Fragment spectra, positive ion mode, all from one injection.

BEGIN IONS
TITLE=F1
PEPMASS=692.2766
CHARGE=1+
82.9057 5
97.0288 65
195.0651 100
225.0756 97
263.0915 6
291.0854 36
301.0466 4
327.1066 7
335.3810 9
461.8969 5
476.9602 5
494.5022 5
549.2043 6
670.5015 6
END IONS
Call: Small ions: 97.0288 C5H5O2+. Ranked ion formulas (unconfirmed): C30H46NO17+ 0.90. If right, neutral C30H42O17, [M+NH4]+. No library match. tR 6.3 min.

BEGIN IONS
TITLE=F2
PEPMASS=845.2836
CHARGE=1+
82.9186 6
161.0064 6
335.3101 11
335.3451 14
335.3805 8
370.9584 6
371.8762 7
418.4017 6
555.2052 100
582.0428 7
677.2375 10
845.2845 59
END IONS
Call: Likely formula C39H50O19 ([M+Na]+, ion C39H50NaO19+). This ion alone may not settle the call. (p = 0.89). tR 5.2 min.

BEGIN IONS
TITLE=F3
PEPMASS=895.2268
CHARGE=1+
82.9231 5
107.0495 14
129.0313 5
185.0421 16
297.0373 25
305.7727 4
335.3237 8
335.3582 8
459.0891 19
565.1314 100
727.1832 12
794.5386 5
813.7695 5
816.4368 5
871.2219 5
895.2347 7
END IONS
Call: Likely formula C41H44O21 ([M+Na]+, ion C41H44NaO21+). Likely class: Flavonoids. This ion alone may not settle the call. (p = 0.87). tR 5.0 min.

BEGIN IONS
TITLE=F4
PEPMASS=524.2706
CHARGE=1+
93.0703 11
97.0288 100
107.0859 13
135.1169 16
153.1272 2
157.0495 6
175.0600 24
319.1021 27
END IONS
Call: Likely formula C23H38O12 ([M+NH4]+, ion C23H42NO12+). (p = 0.72). tR 4.7 min.

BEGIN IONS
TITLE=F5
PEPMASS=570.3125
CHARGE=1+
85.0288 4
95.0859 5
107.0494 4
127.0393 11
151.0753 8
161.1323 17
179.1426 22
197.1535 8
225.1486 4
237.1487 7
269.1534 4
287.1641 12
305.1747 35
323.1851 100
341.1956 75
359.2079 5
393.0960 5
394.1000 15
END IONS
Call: Best ion formula, uncertain: C25H48NO13+. Some main peaks are unassigned, so the spectrum may be mixed. tR 5.1 min.

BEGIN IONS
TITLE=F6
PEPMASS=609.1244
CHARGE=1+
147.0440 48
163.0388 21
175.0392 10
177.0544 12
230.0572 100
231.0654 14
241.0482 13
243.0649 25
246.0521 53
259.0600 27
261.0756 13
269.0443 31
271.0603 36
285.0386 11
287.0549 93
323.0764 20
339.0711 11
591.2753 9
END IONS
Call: Best ion formula, uncertain: C30H25O14+. (p = 0.83). tR 5.7 min.

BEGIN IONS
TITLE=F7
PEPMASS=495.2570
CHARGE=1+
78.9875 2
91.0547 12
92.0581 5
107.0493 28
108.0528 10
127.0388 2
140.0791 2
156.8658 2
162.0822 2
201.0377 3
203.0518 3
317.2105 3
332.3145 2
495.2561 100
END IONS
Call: Small ions: 107.0493 C7H7O+, 91.0547 C7H7+. Possible markers: 91.0547 (benzyl or tropylium). No formula scored well. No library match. tR 6.1 min.

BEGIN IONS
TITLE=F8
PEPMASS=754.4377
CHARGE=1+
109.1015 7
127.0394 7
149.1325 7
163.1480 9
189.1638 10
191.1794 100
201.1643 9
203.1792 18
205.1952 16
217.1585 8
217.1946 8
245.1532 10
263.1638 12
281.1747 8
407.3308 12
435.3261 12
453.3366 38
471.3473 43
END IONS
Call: Best ion formula, uncertain: C39H64NO13+. (p = 0.63). tR 5.6 min.

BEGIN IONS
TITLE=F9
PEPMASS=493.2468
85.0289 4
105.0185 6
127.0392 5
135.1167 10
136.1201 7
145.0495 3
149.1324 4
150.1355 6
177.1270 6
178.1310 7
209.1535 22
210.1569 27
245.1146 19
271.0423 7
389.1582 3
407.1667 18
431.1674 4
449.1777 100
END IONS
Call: The ion is C22H38NO11+. The selected precursor is its M+1 isotope peak. tR 6.0 min.

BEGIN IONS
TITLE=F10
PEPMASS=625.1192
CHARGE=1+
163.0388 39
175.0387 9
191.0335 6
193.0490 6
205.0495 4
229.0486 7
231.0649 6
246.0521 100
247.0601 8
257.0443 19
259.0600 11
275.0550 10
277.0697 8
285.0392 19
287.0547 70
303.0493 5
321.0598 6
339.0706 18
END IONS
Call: Likely formula C30H24O15 ([M+H]+, ion C30H25O15+). Likely class: Flavonoids. (p = 0.88). tR 5.4 min.

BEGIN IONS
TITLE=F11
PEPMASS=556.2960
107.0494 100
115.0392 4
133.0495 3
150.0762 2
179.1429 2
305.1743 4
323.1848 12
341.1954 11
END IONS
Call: Likely formula C24H42O13 ([M+NH4]+, ion C24H46NO13+). (p = 0.78). tR 4.8 min.

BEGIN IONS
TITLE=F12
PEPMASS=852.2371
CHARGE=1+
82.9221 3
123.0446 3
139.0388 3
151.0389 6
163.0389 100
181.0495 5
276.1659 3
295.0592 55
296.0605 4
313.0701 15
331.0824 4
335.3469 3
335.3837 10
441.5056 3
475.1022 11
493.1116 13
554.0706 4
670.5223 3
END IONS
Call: Likely formula C41H38O19 ([M+NH4]+, ion C41H42NO19+). (p = 0.88). tR 5.8 min.

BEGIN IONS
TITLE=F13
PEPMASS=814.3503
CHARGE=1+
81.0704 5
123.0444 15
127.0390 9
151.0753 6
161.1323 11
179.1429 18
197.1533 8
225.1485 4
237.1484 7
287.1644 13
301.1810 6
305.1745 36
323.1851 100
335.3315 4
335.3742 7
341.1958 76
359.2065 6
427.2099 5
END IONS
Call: Small ions: 161.1323 C12H17+, 123.0444 C7H7O2+. No formula scored well. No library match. tR 5.6 min.

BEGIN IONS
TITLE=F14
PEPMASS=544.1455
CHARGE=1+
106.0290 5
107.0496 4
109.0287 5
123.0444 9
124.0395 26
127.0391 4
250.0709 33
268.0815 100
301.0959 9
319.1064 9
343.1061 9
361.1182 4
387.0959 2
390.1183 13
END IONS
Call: Likely formula C26H25NO12 ([M+H]+, ion C26H26NO12+). This scan alone may not settle the call. (p = 0.78). tR 5.0 min.

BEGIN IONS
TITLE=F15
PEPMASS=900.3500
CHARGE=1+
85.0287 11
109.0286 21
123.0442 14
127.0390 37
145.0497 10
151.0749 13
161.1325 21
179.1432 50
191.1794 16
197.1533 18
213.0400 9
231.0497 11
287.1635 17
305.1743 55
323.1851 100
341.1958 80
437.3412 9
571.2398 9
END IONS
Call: Small ions: 161.1325 C12H17+, 123.0442 C7H7O2+, 109.0286 C6H5O2+, 85.0287 C4H5O2+. No formula scored well. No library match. tR 5.8 min.

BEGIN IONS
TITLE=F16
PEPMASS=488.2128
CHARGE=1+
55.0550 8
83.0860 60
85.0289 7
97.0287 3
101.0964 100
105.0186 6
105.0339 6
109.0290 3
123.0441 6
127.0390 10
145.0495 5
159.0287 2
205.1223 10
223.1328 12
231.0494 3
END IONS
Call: Likely formula C22H30O11 ([M+NH4]+, ion C22H34NO11+). This scan alone may not settle the call. (p = 0.85). tR 6.0 min.

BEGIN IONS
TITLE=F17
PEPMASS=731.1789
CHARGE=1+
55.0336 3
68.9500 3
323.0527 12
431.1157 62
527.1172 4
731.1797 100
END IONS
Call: Likely formula C32H36O18 ([M+Na]+, ion C32H36NaO18+). Likely class: Flavonoids. (p = 0.75). tR 5.5 min.
Possible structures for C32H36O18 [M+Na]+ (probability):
  COc1ccc(-c2cc(=O)c3c(O)cc(OC4OC(COC(C)=O)C(O)C(O)C4OC4OC(COC(C)=O)C(O)C(O)C4O)c(O)c3o2)cc1, p=0.15
  not listed, p=0.85

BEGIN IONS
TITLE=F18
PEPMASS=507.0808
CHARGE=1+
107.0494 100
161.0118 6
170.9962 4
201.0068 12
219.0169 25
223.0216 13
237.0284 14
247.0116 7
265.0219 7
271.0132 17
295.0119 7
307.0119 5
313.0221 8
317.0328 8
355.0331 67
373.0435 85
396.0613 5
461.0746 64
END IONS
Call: Losses from the precursor: CH2O2 to 461.0746. Small ions: 107.0494 C7H7O+. Ranked ion formulas (unconfirmed): C20H19N4O10S+ 0.11. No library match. tR 4.5 min.

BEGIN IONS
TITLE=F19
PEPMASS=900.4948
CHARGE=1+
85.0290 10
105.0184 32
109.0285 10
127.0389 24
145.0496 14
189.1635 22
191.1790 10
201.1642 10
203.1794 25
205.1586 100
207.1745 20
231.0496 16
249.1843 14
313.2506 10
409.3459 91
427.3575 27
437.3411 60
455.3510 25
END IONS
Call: Likely formula C45H70O17 ([M+NH4]+, ion C45H74NO17+). Likely class: Prenol lipids. (p = 0.84). tR 6.2 min.

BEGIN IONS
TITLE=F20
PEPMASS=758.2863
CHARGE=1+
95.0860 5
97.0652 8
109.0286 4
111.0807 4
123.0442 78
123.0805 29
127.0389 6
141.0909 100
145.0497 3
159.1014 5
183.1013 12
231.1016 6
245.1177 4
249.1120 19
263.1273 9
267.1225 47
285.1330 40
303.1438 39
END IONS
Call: Best ion formula, uncertain: C34H48NO18+. (p = 0.51). tR 4.9 min.

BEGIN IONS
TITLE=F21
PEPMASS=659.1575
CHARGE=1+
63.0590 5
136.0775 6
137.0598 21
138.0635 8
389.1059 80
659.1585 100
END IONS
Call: Likely formula C29H32O16 ([M+Na]+, ion C29H32NaO16+). (p = 0.72). tR 4.8 min.

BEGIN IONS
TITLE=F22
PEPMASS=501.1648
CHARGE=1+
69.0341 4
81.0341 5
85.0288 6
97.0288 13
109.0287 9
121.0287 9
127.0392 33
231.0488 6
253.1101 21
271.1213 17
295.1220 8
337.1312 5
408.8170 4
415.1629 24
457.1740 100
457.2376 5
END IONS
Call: Losses from the precursor: CO2 to 457.1740. Small ions: 127.0392 C6H7O3+, 109.0287 C6H5O2+, 97.0288 C5H5O2+, 85.0288 C4H5O2+. Ranked ion formulas (unconfirmed): C28H25N2O7+ 0.12. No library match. tR 5.7 min.

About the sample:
Organism or sample type: Origanum
MS platform: Orbitrap Fusion
Run details: material: flower; setting: botanical garden, adult live plants
Project: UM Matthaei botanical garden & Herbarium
